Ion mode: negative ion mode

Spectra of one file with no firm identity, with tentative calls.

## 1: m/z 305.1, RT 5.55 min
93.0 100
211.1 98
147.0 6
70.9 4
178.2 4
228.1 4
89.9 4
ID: The ion is C20H17O3-.

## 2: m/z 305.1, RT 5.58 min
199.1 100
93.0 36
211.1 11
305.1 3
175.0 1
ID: Tentative composition C20H17O3-. A better scan would help confirm this. Estimated probability 0.77.

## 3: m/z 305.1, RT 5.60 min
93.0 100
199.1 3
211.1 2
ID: Tentative composition C20H17O3-. A better scan would help confirm this.

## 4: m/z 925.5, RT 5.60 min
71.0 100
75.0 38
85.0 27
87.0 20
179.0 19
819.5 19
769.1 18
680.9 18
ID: The ion is C48H77O17-.

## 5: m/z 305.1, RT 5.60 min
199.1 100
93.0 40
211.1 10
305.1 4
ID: Tentative composition C20H17O3-. A better scan would help confirm this. Estimated probability 0.77.

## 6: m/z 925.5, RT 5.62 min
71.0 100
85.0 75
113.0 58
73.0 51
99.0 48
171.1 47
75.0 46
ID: Tentatively CC1OC(OC2C(OC3C(OC4CCC5(C)C(CCC6(C)C5CC=C5C7CC(C)(C)CC(O)C7(C)CCC56C)C4(C)C)OC(C(=O)O)C(O)C3O)OC(CO)C(O)C2O)C(O)C(O)C1O or a related isomer (C48H78O17, [M-H]-).

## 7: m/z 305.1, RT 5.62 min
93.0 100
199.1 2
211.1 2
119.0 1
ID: Tentative composition C20H17O3-. A better scan would help confirm this.

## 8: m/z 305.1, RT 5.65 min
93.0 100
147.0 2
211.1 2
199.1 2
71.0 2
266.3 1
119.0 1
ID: Likely formula C20H18O3 ([M-H]-, ion C20H17O3-).
